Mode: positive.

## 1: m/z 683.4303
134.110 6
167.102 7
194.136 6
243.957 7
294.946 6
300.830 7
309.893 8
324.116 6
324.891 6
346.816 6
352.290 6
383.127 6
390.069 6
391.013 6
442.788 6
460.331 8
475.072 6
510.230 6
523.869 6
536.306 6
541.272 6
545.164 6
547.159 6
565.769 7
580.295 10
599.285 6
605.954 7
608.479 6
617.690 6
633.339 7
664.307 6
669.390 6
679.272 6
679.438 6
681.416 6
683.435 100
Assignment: Best ion formula, uncertain: C35H64NaO11+. This ion alone may not settle the call. Elutes at 367 s.

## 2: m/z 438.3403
100.110 7
121.064 7 C8H9O+
133.083 8
143.066 7
203.032 9
211.148 6 C16H19+
215.123 7
227.200 100 C14H27O2+
228.203 21
229.200 8
276.155 6
289.140 6
308.179 10
312.164 7
315.249 7
320.002 6
333.994 10
341.132 6
341.242 8
355.281 6 C21H39O4+ (loss of CH9NO3)
371.238 6
379.156 7
414.108 7
419.231 8
419.335 12
421.317 24 C22H45O7+ (loss of NH3)
Assignment: [M+NH4]+ of C22H44O7; a weak lead is CCCCCCCCCCCC(=O)OCCOCCOCCOCCOCCO or something close to it. This scan alone may not settle the call. Elutes at 367 s.
Candidates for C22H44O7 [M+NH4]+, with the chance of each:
  CCCCCCCCCCCC(=O)OCCOCCOCCOCCOCCO: 0.63
  not listed: 0.37

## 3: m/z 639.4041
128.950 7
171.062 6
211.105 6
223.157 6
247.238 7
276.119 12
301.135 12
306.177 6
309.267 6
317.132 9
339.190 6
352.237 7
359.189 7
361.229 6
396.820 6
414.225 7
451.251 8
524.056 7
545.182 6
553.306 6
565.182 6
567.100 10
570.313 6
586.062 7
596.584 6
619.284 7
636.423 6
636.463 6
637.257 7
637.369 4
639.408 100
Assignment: Best ion formula, uncertain: C33H60NaO10+. This ion alone may not settle the call. Elutes at 368 s.

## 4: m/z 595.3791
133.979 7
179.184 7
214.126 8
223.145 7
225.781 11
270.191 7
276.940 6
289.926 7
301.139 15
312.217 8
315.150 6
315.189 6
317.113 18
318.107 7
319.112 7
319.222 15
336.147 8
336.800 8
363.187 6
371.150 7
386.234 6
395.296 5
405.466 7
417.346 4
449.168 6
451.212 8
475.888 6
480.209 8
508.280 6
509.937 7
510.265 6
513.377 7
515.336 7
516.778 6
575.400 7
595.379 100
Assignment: Best ion formula, uncertain: C31H56NaO9+. This ion alone may not settle the call. Elutes at 370 s.

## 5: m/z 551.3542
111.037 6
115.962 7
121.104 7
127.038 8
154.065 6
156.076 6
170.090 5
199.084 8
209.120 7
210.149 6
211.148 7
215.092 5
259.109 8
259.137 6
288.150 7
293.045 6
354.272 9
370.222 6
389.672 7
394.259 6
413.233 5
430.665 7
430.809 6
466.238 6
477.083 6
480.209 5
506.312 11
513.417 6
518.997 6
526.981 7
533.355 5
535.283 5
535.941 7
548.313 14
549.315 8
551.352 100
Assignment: Best ion formula, uncertain: C29H52NaO8+. This ion alone may not settle the call. Elutes at 373 s.

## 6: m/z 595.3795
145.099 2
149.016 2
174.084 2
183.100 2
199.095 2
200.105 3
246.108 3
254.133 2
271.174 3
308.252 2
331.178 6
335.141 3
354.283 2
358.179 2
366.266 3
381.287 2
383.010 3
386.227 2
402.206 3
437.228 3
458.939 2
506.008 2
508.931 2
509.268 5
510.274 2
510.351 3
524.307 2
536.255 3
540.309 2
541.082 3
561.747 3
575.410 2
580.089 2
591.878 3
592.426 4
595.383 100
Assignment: Best ion formula, uncertain: C31H56NaO9+. This ion alone may not settle the call. Elutes at 375 s.

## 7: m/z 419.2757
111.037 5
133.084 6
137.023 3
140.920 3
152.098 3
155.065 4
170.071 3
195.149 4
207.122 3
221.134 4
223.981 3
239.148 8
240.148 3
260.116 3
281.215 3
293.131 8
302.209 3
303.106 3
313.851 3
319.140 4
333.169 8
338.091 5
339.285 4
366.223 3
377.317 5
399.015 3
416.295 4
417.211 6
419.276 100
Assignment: Best ion formula, uncertain: C23H40NaO5+. This ion alone may not settle the call. Elutes at 381 s.

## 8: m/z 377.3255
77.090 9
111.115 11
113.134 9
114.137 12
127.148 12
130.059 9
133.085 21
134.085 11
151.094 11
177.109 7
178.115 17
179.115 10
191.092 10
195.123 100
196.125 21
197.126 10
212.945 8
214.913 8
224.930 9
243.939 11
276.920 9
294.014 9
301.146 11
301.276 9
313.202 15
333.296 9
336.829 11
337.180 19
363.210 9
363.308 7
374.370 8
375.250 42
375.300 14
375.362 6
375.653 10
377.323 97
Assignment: Ion C21H45O5+, likely [M+H]+ of C21H44O5; structure open. Elutes at 390 s.

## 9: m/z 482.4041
99.006 8 C4H3O3+
127.143 6
133.085 17
151.099 7
169.092 5
177.112 24
178.116 7
196.127 5
201.865 5
216.205 6
221.134 6
239.152 10
265.151 6
266.163 6
267.174 6
271.255 16
283.174 56 C12H27O7+
284.180 10
285.198 8
285.931 7
301.372 6
315.284 8
359.309 6
370.904 6
371.107 5
375.198 7
403.212 5
414.914 5
423.360 5
423.975 6
455.051 6
465.378 100 C25H53O7+ (loss of NH3)
466.382 40
467.380 12
475.297 6
482.400 63 C25H56NO7+ precursor
Assignment: Best ion formula, uncertain: C25H56NO7+. This scan alone may not settle the call. Elutes at 394 s.
Candidates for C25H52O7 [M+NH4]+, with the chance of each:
  CCCCCCCCCCCCCOCCOCCOCCOCCOCCOCCO: 0.21
  CC(C)CCCCCCCCCCOCCOCCOCCOCCOCCOCCO: 0.10
  not listed: 0.69

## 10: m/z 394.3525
125.132 5 C9H17+
131.090 5
133.087 10
173.077 6
177.106 6
181.048 5
195.123 42 C8H19O5+
197.123 5
198.015 6
198.127 6
213.934 6
224.834 5
230.093 7
241.213 5
252.169 5
263.123 5
297.148 7
302.178 5
303.178 4
320.999 6
327.172 4
327.208 5
342.205 5
368.172 5
375.319 6
376.718 6
377.324 100 C21H45O5+ (loss of NH3)
378.326 16
379.322 8
380.226 6
Assignment: Ion C21H48NO5+, likely [M+NH4]+ of C21H44O5; structure open. This scan alone may not settle the call. Elutes at 396 s.

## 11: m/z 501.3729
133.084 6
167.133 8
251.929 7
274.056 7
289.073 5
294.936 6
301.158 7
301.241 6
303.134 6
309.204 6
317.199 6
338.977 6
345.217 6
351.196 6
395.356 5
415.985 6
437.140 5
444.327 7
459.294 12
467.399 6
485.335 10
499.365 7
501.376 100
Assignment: Best ion formula, uncertain: C26H54NaO7+. This ion alone may not settle the call. Elutes at 418 s.

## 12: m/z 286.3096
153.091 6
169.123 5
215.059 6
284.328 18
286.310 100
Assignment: Ion formula C18H40NO+; adduct and structure open. This scan alone may not settle the call. Elutes at 430 s.

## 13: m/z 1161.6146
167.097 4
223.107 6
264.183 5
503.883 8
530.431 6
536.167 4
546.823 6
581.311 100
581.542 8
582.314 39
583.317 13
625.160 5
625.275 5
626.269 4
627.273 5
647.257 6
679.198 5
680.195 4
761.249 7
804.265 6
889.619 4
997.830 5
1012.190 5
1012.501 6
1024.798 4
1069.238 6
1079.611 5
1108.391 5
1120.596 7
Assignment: Best ion formula, uncertain: C70H81N8O8+. This ion alone may not settle the call. Much of the strong signal is not assigned to this ion. Elutes at 433 s.

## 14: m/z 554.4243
63.022 5 C5H3+
115.079 4
177.120 6
184.082 5 C5H14NO6+
187.154 4
189.040 5 C7H9O6+
209.210 4
222.151 5 C13H20NO2+
243.122 5 C12H19O5+
255.232 100 C16H31O2+
256.239 18
262.875 4
265.187 4
287.147 5 C14H23O6+
291.229 4
337.177 4
370.224 7
371.228 8 C16H35O9+
387.308 4
399.263 4 C18H39O9+
411.286 4
444.932 5
447.252 4
449.346 4 C24H49O7+
465.272 5
469.204 4
474.951 4
486.876 6
492.345 4
524.900 5
537.399 12 C28H57O9+ (loss of NH3)
538.409 20
540.398 4
551.348 11
551.839 5
554.431 17 C28H60NO9+ precursor
Assignment: [M+NH4]+ of C28H56O9; a weak lead is CCCCCCCCCCCCCC(=O)OCCOCCOCCOCCOCCOCCOCCO or something close to it. This scan alone may not settle the call. Elutes at 439 s.
Candidates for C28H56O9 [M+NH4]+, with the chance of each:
  CCCCCCCCCCCCCC(=O)OCCOCCOCCOCCOCCOCCOCCO: 0.67
  not listed: 0.33

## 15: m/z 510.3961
115.119 5
148.934 4
159.114 5
239.144 5 C17H19O+
240.182 5
255.233 100 C16H31O2+
256.233 24
261.126 5
279.173 4
301.217 6
306.888 4
344.293 6
384.863 5
387.288 4
408.715 5
411.274 5
427.342 7 C25H47O5+ (loss of CH9NO3)
428.345 13
430.194 5
437.270 5
441.939 5
442.127 6
442.265 5
450.799 4
466.715 5
475.094 6
493.367 37
494.381 9
495.343 5
495.387 4
507.326 8
507.487 5
507.790 5
508.336 6
508.583 7
510.400 7 C26H56NO8+ precursor
Assignment: Ion C26H56NO8+, likely [M+NH4]+ of C26H52O8; structure open. This scan alone may not settle the call. Elutes at 442 s.
Candidates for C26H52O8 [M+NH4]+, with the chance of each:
  CCCCCCCCCCCCCC(=O)OCCOCCOCCOCCOCCOCCO: 0.47
  not listed: 0.53

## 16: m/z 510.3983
128.022 6
184.091 5
189.168 7
199.168 6 C12H23O2+
221.140 6 C10H21O5+
226.949 5
239.085 5
255.232 100 C16H31O2+
256.233 18
257.229 6 C19H29+
276.929 6
283.255 6
286.314 6
309.984 5
378.923 5
418.253 5
427.343 19 C25H47O5+ (loss of CH9NO3)
428.338 8 C24H46NO5+ (loss of C2H10O3)
429.346 5
443.338 5 C25H47O6+ (loss of CH9NO2)
447.390 6
463.315 6
471.374 5
489.221 7
492.272 6
493.371 13 C26H53O8+ (loss of NH3)
494.374 14
507.323 5
507.836 8
508.314 5
508.342 6
508.577 15
510.401 13 C26H56NO8+ precursor
Assignment: Ion C26H56NO8+, likely [M+NH4]+ of C26H52O8; structure open. This scan alone may not settle the call. Elutes at 444 s.
Candidates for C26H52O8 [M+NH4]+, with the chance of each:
  CCCCCCCCCCCCCC(=O)OCCOCCOCCOCCOCCOCCO: 0.47
  not listed: 0.53

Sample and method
Organism or sample type: Cyanobacteria
Instrument: maXis
Preparation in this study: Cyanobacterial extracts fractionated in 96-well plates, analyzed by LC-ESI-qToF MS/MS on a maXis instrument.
Sample: method: LC-ESI-qToF MS/MS, maXis
Title: Cyanobacteria
Repository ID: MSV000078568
